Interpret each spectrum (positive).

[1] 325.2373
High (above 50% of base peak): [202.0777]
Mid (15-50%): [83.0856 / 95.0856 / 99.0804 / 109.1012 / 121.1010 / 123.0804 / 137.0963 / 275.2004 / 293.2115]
C19H33O4+; most likely C19H32O4 as [M+H]+. No structure assigned. Estimated probability 0.86. Elutes at 9.8 min.
Assigned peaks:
- 293.2115 C18H29O3+ (loss of CH4O)
- 275.2004 C18H27O2+ (loss of CH6O2)
- 137.0963 C9H13O+ (loss of C10H20O3)
- 123.0804 C8H11O+
- 121.1010 C9H13+
- 109.1012 C8H13+
- 99.0804 C6H11O+
- 95.0856 C7H11+
- 83.0856 C6H11+

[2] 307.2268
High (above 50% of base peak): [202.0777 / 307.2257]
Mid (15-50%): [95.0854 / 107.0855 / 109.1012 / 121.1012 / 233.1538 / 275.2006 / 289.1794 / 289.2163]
The ion is C19H31O3+. Estimated probability 1.00. Elutes at 9.8 min.
Assigned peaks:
- 307.2257 precursor
- 289.2163 C19H29O2+ (loss of H2O)
- 275.2006 C18H27O2+ (loss of CH4O)
- 233.1538 C15H21O2+ (loss of C4H10O)
- 121.1012 C9H13+ (loss of C10H18O3)
- 109.1012 C8H13+ (loss of C11H18O3)
- 107.0855 C8H11+
- 95.0854 C7H11+

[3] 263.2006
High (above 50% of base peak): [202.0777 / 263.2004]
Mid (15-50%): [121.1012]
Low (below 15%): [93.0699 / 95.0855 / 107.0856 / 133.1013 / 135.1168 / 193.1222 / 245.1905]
The ion is C17H27O2+. Estimated probability 1.00. Elutes at 9.8 min.
Assigned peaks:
- 263.2004 precursor
- 245.1905 C17H25O+ (loss of H2O)
- 193.1222 C12H17O2+ (loss of C5H10)
- 135.1168 C10H15+ (loss of C7H12O2)
- 133.1013 C10H13+ (loss of C7H14O2)
- 121.1012 C9H13+ (loss of C8H14O2)
- 107.0856 C8H11+ (loss of C9H16O2)
- 95.0855 C7H11+ (loss of C10H16O2)
- 93.0699 C7H9+ (loss of C10H18O2)

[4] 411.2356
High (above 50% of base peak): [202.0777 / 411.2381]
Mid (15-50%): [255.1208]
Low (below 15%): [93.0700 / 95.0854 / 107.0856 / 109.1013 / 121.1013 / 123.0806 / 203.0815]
Candidate ion formulas, none certain: C26H35O2S+ 0.55; C20H36NaO7+ 0.17. Under C26H35O2S+: assigned ions: 255.1208 C17H19S+, 123.0806 C8H11O+, 121.1013 C9H13+, 109.1013 C8H13+, 107.0856 C8H11+, 95.0854 C7H11+, 93.0700 C7H9+. Elutes at 9.9 min.

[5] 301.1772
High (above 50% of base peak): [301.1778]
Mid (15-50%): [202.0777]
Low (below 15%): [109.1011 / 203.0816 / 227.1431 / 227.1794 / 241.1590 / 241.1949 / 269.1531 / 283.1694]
The ion is C17H26NaO3+. Another ion of the same compound would help confirm this. Elutes at 9.9 min.

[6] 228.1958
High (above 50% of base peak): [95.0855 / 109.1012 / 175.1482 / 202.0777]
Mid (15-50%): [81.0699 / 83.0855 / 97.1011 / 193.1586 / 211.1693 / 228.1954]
The ion is C13H26NO2+. Estimated probability 1.00. Elutes at 9.9 min.
Assigned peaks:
- 228.1954 precursor
- 211.1693 C13H23O2+ (loss of NH3)
- 193.1586 C13H21O+ (loss of H2O + NH3)
- 175.1482 C13H19+ (loss of 2 H2O + NH3)
- 109.1012 C8H13+ (loss of C5H13NO2)
- 97.1011 C7H13+ (loss of C6H13NO2)
- 95.0855 C7H11+ (loss of C6H15NO2)
- 83.0855 C6H11+ (loss of C7H15NO2)
- 81.0699 C6H9+ (loss of C7H17NO2)

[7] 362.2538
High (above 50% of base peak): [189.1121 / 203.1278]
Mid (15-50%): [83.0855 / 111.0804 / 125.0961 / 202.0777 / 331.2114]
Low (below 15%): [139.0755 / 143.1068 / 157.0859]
C18H36NO6+; most likely C18H32O6 as [M+NH4]+. No structure assigned. Likely class: Fatty Acyls. Estimated probability 0.75. Elutes at 9.9 min.
Assigned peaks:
- 331.2114 C17H31O6+ (loss of CH5N)
- 203.1278 C10H19O4+ (loss of C8H17NO2)
- 189.1121 C9H17O4+ (loss of C9H19NO2)
- 157.0859 C8H13O3+
- 143.1068 C8H15O2+
- 139.0755 C8H11O2+
- 125.0961 C8H13O+
- 111.0804 C7H11O+
- 83.0855 C6H11+

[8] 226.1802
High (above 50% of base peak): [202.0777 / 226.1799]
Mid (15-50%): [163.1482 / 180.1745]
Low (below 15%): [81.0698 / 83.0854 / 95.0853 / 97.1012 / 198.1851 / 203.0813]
The ion is C13H24NO2+. Estimated probability 0.99. Elutes at 9.9 min.
Assigned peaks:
- 226.1799 precursor
- 198.1851 C12H24NO+ (loss of CO)
- 180.1745 C12H22N+ (loss of CH2O2)
- 163.1482 C12H19+ (loss of CH5NO2)
- 97.1012 C7H13+ (loss of C6H11NO2)
- 95.0853 C7H11+ (loss of C6H13NO2)
- 83.0854 C6H11+ (loss of C7H13NO2)
- 81.0698 C6H9+ (loss of C7H15NO2)

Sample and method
Listed for the study as a whole: Synechococcus, environmental samples
Instrument: Orbitrap Exploris 480
Preparation in this study: Seawater DOM extracted by PPL SPE, mixed with Synechococcus methanol extract, redissolved in 50% methanol. Hypersil Gold C18 column, water/acetonitrile with 0.1% formic acid gradient, Orbitrap Exploris 480, HESI positive mode, MS2 DDA.
Study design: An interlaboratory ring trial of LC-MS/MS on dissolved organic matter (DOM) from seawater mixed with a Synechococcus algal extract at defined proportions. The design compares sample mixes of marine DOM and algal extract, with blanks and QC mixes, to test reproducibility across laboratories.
Sample metadata: material: DOM extract with medium algal extract (15 ug); method: Pos mode, MS2, Orbitrap Exploris 480, C18
Title: DOM Interlab Ring Trial LCMS - Lab 26
MassIVE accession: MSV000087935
